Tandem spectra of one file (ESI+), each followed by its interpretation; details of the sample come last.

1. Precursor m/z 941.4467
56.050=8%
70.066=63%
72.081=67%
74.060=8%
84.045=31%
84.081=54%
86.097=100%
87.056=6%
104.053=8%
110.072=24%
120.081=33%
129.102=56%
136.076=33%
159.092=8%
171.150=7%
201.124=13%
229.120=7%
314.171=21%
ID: Small ions: 171.150 C9H19N2O+, 159.092 C10H11N2+, 136.076 C8H10NO+, 120.081 C8H10N+, 110.072 C5H8N3+, 87.056 C3H7N2O+, 86.097 C5H12N+, 84.081 C5H10N+, 84.045 C4H6NO+, 74.060 C3H8NO+, 72.081 C4H10N+, 70.066 C4H8N+, 56.050 C3H6N+. tR 238 s.

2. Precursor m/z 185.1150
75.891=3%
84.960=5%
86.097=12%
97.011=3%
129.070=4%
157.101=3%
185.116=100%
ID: Unassigned. tR 239 s.

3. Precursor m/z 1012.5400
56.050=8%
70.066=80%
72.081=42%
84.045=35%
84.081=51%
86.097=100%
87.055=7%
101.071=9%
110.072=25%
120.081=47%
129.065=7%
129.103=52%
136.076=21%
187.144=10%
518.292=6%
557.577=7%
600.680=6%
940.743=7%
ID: Small ions: 136.076 C8H10NO+, 129.065 C5H9N2O2+, 120.081 C8H10N+, 110.072 C5H8N3+, 101.071 C4H9N2O+, 87.055 C3H7N2O+, 86.097 C5H12N+, 84.081 C5H10N+, 84.045 C4H6NO+, 72.081 C4H10N+, 70.066 C4H8N+, 56.050 C3H6N+. tR 240 s.

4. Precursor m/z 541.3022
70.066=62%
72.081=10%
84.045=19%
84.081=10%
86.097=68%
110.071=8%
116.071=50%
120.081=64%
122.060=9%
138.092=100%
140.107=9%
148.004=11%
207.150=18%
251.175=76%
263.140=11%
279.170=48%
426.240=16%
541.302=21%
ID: Tentative composition C29H41N4O6+. This scan alone may not settle the call. Confidence 0.73. tR 241 s.
Peaks: 541.302 = C29H41N4O6+ (precursor); 426.240 = C24H32N3O4+; 279.170 = C15H23N2O3+; 263.140 = C14H19N2O3+; 251.175 = C14H23N2O2+; 207.150 = C12H19N2O+; 140.107 = C8H14NO+; 138.092 = C8H12NO+; 122.060 = C7H8NO+; 120.081 = C8H10N+; 116.071 = C5H10NO2+; 110.071 = C5H8N3+; 86.097 = C5H12N+; 84.081 = C5H10N+; 84.045 = C4H6NO+; 72.081 = C4H10N+; 70.066 = C4H8N+

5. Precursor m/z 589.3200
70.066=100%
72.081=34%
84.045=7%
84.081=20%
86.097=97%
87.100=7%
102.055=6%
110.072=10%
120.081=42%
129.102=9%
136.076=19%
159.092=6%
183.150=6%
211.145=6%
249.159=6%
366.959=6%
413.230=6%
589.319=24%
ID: Formula candidates: C25H45N6O10+ (93% of fragment height). Small ions: 159.092 C10H11N2+, 136.076 C8H10NO+, 120.081 C8H10N+, 102.055 C4H8NO2+, 86.097 C5H12N+, 84.081 C5H10N+, 84.045 C4H6NO+, 72.081 C4H10N+, 70.066 C4H8N+. tR 241 s.

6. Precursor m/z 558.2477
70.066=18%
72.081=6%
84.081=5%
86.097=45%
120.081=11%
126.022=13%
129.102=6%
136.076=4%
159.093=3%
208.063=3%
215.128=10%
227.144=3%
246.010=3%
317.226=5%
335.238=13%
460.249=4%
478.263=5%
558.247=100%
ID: Small ions: 136.076 C8H10NO+, 120.081 C8H10N+, 86.097 C5H12N+, 84.081 C5H10N+, 72.081 C4H10N+, 70.066 C4H8N+. tR 241 s.

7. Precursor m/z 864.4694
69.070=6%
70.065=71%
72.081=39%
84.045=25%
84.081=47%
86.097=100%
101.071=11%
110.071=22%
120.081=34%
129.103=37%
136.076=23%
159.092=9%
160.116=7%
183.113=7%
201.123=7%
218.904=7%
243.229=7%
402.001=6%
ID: Small ions: 159.092 C10H11N2+, 136.076 C8H10NO+, 120.081 C8H10N+, 110.071 C5H8N3+, 101.071 C4H9N2O+, 86.097 C5H12N+, 84.081 C5H10N+, 84.045 C4H6NO+, 72.081 C4H10N+, 70.065 C4H8N+, 69.070 C5H9+. tR 242 s.

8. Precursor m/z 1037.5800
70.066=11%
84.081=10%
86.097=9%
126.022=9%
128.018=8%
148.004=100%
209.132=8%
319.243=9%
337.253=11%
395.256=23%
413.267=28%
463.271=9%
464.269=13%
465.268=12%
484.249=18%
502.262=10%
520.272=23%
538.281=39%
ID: Small ions: 86.097 C5H12N+, 84.081 C5H10N+, 70.066 C4H8N+. tR 242 s.

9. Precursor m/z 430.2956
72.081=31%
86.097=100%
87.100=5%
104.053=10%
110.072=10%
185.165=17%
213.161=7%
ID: [M+H-2H2O]+ of C26H43NO6; best candidate, uncertain: glycohyocholic acid, CC(CCC(=O)NCC(=O)O)C1CCC2C3C(O)C(O)C4CC(O)CCC4(C)C3CCC12C. This scan alone may not settle the call. Confidence 0.69. tR 242 s.
Possible structures for C26H43NO6 [M+H-2H2O]+ (probability): glycohyocholic acid, CC(CCC(=O)NCC(=O)O)C1CCC2C3C(O)C(O)C4CC(O)CCC4(C)C3CCC12C 0.69; something else 0.31
Peaks: 86.097 = C5H12N+; 72.081 = C4H10N+

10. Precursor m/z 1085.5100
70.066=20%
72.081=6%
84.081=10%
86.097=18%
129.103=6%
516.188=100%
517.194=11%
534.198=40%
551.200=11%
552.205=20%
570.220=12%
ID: Small ions: 86.097 C5H12N+, 84.081 C5H10N+, 72.081 C4H10N+, 70.066 C4H8N+. tR 243 s.

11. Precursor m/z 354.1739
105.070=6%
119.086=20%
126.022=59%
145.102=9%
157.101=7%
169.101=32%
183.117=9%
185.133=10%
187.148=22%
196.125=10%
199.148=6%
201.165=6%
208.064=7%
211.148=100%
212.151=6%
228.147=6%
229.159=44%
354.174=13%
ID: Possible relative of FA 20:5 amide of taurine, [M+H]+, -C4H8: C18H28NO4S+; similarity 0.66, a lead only. Formula candidates: C18H28NO4S+ (87% of fragment height). Small ions: 169.101 C13H13+, 157.101 C12H13+, 145.102 C11H13+, 119.086 C9H11+, 105.070 C8H9+. tR 243 s.

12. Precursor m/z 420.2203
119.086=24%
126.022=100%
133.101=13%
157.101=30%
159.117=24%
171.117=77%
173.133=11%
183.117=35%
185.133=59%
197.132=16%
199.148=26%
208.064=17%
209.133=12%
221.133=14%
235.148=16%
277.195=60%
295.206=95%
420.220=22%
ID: Formula candidates: C23H34NO4S+ (97% of fragment height); C26H31ClN3+ (97% of fragment height). If right, neutral C23H33NO4S, [M+H]+. Under C23H34NO4S+: assigned ions: 295.206 C21H27O+, 277.195 C21H25+, 235.148 C18H19+, 221.133 C17H17+, 209.133 C16H17+, 208.064 C7H14NO4S+, 199.148 C15H19+, 197.132 C15H17+, 185.133 C14H17+, 183.117 C14H15+, 173.133 C13H17+, 171.117 C13H15+, 159.117 C12H15+, 157.101 C12H13+, 133.101 C10H13+, 126.022 C2H8NO3S+, 119.086 C9H11+. tR 245 s.

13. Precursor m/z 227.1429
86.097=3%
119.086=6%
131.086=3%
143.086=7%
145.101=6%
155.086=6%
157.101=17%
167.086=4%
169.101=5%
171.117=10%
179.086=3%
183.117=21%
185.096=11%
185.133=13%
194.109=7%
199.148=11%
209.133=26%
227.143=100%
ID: Mass differences fit H2O to 209.133, CO to 199.148, C2H2O to 185.133, C3H6 to 185.096. Small ions: 171.117 C13H15+, 169.101 C13H13+, 157.101 C12H13+, 155.086 C12H11+, 145.101 C11H13+, 143.086 C11H11+, 131.086 C10H11+, 119.086 C9H11+. tR 247 s.

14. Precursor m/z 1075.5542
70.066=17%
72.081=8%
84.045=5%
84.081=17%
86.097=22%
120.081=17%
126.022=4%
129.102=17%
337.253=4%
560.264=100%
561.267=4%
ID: Small ions: 120.081 C8H10N+, 86.097 C5H12N+, 84.081 C5H10N+, 72.081 C4H10N+, 70.066 C4H8N+. tR 249 s.

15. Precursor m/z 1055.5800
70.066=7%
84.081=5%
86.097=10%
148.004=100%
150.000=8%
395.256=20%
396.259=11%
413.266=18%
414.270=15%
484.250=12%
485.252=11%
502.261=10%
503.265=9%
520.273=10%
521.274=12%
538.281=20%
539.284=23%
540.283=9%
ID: Ion formula C52H90N2NaO14S2+; adduct and structure open. What was isolated is the M+2 isotope of that ion. Confidence 0.98. tR 250 s.

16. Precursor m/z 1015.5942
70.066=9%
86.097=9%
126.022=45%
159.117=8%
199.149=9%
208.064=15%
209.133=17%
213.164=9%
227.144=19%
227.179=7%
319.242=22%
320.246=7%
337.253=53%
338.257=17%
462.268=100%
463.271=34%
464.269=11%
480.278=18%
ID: Small ions: 159.117 C12H15+, 86.097 C5H12N+, 70.066 C4H8N+. tR 251 s.

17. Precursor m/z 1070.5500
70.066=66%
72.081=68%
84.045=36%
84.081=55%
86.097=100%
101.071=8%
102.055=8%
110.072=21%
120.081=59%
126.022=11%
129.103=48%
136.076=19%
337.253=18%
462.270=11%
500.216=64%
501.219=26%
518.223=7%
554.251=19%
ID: Small ions: 136.076 C8H10NO+, 120.081 C8H10N+, 102.055 C4H8NO2+, 101.071 C4H9N2O+, 86.097 C5H12N+, 84.081 C5H10N+, 84.045 C4H6NO+, 72.081 C4H10N+, 70.066 C4H8N+. tR 252 s.

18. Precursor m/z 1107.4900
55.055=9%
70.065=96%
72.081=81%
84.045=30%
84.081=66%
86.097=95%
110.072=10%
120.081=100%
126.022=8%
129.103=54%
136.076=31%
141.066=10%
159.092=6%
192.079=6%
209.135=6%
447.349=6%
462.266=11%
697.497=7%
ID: Small ions: 159.092 C10H11N2+, 141.066 C6H9N2O2+, 136.076 C8H10NO+, 120.081 C8H10N+, 86.097 C5H12N+, 84.081 C5H10N+, 84.045 C4H6NO+, 72.081 C4H10N+, 70.065 C4H8N+, 55.055 C4H7+. tR 253 s.

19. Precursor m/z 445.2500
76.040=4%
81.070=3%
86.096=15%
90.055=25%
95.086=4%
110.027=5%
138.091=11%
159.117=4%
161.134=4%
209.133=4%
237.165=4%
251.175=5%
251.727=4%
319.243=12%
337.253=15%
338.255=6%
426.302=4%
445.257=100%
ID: Small ions: 159.117 C12H15+, 138.091 C8H12NO+, 95.086 C7H11+, 90.055 C3H8NO2+, 86.096 C5H12N+, 81.070 C6H9+, 76.040 C2H6NO2+. tR 253 s.

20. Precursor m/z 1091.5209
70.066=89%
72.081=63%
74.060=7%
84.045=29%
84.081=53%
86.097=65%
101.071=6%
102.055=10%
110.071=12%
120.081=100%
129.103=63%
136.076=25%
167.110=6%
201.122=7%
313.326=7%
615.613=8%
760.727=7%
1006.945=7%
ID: Small ions: 136.076 C8H10NO+, 120.081 C8H10N+, 110.071 C5H8N3+, 102.055 C4H8NO2+, 101.071 C4H9N2O+, 86.097 C5H12N+, 84.081 C5H10N+, 84.045 C4H6NO+, 74.060 C3H8NO+, 72.081 C4H10N+, 70.066 C4H8N+. tR 253 s.

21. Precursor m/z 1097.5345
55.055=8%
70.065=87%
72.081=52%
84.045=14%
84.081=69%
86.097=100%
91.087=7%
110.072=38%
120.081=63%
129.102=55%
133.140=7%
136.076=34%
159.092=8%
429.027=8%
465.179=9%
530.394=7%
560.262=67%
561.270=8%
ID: Small ions: 159.092 C10H11N2+, 136.076 C8H10NO+, 120.081 C8H10N+, 110.072 C5H8N3+, 91.087 C3H11N2O+, 86.097 C5H12N+, 84.081 C5H10N+, 84.045 C4H6NO+, 72.081 C4H10N+, 70.065 C4H8N+, 55.055 C4H7+. tR 254 s.

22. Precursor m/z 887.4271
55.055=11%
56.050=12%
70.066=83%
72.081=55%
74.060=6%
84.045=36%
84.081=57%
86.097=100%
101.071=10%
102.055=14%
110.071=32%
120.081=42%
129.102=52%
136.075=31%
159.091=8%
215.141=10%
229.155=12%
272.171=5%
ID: Small ions: 120.081 C8H10N+, 110.071 C5H8N3+, 102.055 C4H8NO2+, 101.071 C4H9N2O+, 86.097 C5H12N+, 84.081 C5H10N+, 84.045 C4H6NO+, 74.060 C3H8NO+, 72.081 C4H10N+, 70.066 C4H8N+, 56.050 C3H6N+, 55.055 C4H7+. tR 255 s.

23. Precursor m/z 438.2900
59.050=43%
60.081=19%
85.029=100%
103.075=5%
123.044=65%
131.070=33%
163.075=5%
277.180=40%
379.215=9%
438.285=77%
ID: Small ions: 131.070 C6H11O3+, 123.044 C7H7O2+, 103.075 C5H11O2+, 85.029 C4H5O2+, 60.081 C3H10N+, 59.050 C3H7O+. tR 255 s.

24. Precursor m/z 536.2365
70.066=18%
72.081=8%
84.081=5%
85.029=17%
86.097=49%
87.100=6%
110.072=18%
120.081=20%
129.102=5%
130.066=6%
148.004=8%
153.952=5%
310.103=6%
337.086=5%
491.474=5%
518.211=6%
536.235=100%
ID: Small ions: 130.066 C9H8N+, 120.081 C8H10N+, 110.072 C5H8N3+, 86.097 C5H12N+, 85.029 C4H5O2+, 84.081 C5H10N+, 72.081 C4H10N+, 70.066 C4H8N+. tR 258 s.

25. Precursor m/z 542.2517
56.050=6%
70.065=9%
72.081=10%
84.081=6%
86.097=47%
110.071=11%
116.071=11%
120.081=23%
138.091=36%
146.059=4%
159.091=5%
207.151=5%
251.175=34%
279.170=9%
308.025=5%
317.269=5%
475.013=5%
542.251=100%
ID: Small ions: 138.091 C8H12NO+, 120.081 C8H10N+, 116.071 C5H10NO2+, 110.071 C5H8N3+, 86.097 C5H12N+, 84.081 C5H10N+, 72.081 C4H10N+, 70.065 C4H8N+, 56.050 C3H6N+. tR 259 s.

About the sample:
Sample origin: Mus musculus
Mass spectrometer: Q Exactive
Extract: methanol-water (1:1)
Method: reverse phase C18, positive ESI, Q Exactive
Dataset: ABX 3D Mouse Plates 1-16
Tags: 3DMouse
MassIVE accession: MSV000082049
